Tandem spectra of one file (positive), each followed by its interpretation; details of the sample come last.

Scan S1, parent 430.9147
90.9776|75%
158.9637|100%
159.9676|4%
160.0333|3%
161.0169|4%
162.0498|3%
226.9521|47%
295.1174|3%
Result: Probably not a sample metabolite as such: salt cluster ion, C6H6O12Na7+. It comes off at 11.6 min.

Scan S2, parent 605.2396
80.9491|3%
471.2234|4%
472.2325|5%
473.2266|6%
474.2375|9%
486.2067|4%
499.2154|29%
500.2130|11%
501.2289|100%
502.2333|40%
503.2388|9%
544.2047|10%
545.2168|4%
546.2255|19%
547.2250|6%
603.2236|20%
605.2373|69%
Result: Tentative composition C35H33N4O6+. Class: Tetrapyrroles and derivatives. It comes off at 8.8 min.
Assigned peaks: 486.2067 = C33H28NO3+; 499.2154 = C34H29NO3+•; 546.2255 = C33H30N4O4+•; 547.2250 = C34H31N2O5+; 605.2373 = C35H33N4O6+ precursor
Possible structures for C35H32N4O6 [M+H]+ (probability): 42% C=Cc1c(C)c2cc3nc(c4c5[nH]c(cc6nc(cc1[nH]2)C(C)=C6CC)c(C)c5C(=O)C4(O)C(=O)OC)C(C=CC(=O)O)=C3C; 58% something else

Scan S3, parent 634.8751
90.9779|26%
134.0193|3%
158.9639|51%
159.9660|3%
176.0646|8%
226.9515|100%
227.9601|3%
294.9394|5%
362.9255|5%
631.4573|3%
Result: Reads as inorganic or metal-containing ion. It comes off at 11.3 min.

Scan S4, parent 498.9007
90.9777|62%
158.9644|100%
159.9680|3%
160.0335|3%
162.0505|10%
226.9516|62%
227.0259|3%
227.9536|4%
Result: Probably not a sample metabolite as such: salt cluster ion, C7H3O10F6Na6+. It comes off at 11.7 min.

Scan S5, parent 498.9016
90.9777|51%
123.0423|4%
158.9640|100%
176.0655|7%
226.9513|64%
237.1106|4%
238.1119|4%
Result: Probably not a sample metabolite as such: salt cluster ion, C7H3O10F6Na6+. It comes off at 11.2 min.

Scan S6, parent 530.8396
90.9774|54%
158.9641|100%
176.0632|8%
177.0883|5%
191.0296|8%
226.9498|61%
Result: Probably not a sample metabolite as such: salt cluster ion, C5H9O12Cl2Na7K+. It comes off at 11.5 min.

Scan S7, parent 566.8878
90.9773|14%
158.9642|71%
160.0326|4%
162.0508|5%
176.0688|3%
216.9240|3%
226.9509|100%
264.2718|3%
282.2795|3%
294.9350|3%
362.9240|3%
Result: Reads as inorganic or metal-containing ion. It comes off at 11.2 min.

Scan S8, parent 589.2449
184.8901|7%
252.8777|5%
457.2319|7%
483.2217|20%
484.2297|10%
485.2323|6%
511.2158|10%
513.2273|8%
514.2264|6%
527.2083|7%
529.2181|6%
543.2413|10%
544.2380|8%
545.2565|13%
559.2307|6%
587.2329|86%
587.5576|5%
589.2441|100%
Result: Tentative composition C35H33N4O5+. It comes off at 9.3 min.

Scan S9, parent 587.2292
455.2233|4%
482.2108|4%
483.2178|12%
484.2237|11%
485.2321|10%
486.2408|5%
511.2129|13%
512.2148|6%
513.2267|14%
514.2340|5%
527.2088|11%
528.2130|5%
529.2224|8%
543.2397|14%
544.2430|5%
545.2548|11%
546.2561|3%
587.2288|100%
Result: Neutral losses: CO2 to 543.2397, C2H4O2 to 527.2088. It comes off at 8.8 min.

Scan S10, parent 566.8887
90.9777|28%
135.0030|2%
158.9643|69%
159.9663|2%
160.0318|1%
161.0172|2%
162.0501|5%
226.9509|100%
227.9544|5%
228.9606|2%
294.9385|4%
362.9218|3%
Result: Reads as inorganic or metal-containing ion. It comes off at 11.8 min.

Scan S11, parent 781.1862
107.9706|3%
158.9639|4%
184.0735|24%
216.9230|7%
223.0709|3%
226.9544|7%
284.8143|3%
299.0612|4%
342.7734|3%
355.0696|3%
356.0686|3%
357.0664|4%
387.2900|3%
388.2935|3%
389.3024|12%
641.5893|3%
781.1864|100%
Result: Reads as siloxane background ion. This scan alone may not settle the call. It comes off at 10.4 min.

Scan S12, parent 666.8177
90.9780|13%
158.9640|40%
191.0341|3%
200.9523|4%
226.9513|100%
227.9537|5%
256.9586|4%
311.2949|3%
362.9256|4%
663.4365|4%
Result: Reads as inorganic or metal-containing ion. It comes off at 11.5 min.

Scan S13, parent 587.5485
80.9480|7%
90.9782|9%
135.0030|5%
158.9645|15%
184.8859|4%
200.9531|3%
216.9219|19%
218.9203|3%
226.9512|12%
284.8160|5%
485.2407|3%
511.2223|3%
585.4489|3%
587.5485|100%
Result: Reads as inorganic or metal-containing ion. It comes off at 10.7 min.

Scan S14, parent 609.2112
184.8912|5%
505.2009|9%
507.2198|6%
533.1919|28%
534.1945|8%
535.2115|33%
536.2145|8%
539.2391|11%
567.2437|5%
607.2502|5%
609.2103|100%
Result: Neutral losses: C2H2O3 to 535.2115. It comes off at 8.7 min.

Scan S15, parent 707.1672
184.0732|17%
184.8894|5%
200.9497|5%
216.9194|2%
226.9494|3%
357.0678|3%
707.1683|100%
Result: Reads as siloxane background ion. This scan alone may not settle the call. It comes off at 9.8 min.

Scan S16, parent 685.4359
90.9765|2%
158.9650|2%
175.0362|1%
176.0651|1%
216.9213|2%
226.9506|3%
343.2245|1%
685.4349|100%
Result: Composition C42H63NaO4P+; not identified further. This ion alone may not settle the call. It comes off at 11.6 min.

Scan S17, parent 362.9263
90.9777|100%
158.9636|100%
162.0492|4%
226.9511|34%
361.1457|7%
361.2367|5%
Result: Reads as inorganic or metal-containing ion. It comes off at 11.3 min.

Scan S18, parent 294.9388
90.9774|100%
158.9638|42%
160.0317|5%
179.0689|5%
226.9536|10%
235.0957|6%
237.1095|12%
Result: Reads as inorganic or metal-containing ion. It comes off at 11.7 min.

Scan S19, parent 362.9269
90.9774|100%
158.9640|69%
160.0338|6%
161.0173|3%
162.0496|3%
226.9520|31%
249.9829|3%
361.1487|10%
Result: Reads as inorganic or metal-containing ion. It comes off at 11.9 min.

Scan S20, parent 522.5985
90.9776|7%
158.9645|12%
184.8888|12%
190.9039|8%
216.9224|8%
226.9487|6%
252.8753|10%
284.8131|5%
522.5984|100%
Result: Reads as inorganic or metal-containing ion. It comes off at 10.4 min.

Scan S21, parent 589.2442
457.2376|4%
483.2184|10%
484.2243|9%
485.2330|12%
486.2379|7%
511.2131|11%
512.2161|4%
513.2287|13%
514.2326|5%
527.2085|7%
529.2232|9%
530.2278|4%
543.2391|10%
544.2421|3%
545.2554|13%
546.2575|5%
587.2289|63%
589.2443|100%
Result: Tentative composition C35H33N4O5+. It comes off at 8.7 min.
Assigned peaks: 484.2243 = C29H30N3O4+; 511.2131 = C33H27N4O2+; 513.2287 = C33H29N4O2+; 527.2085 = C33H27N4O3+; 529.2232 = C33H29N4O3+; 543.2391 = C34H31N4O3+; 545.2554 = C34H33N4O3+; 589.2443 = C35H33N4O5+ precursor
Possible structures for C35H32N4O5 [M+H]+ (probability): 47% C=Cc1c(C)c2cc3nc(c4c5[nH]c(cc6nc(cc1[nH]2)C(C)=C6CC)c(C)c5C(=O)C4C(=O)OC)C(C=CC(=O)O)=C3C; 53% something else

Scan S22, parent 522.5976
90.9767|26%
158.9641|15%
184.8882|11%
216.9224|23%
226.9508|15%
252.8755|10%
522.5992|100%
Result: Reads as inorganic or metal-containing ion. It comes off at 10.9 min.

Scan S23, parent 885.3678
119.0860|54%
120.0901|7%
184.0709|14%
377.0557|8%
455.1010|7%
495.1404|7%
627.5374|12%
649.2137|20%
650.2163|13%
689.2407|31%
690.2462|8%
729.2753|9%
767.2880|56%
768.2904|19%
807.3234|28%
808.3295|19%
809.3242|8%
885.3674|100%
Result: Tentative composition C53H59O8P2+. It comes off at 9.4 min.

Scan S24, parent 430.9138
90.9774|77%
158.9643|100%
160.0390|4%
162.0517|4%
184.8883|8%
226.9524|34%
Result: Probably not a sample metabolite as such: salt cluster ion, C6H6O12Na7+. It comes off at 11.1 min.

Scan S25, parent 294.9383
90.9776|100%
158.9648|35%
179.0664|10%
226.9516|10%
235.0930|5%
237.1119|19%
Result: Reads as inorganic or metal-containing ion. It comes off at 11.2 min.

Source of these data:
Sample origin: Kyphosus hawaiiensis
Acquired on: maXis
Preparation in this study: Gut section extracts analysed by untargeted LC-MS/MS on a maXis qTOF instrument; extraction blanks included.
This injection: setting: farmed; material: gut (foregut or midgut); treatment: Sargassum diet
Project: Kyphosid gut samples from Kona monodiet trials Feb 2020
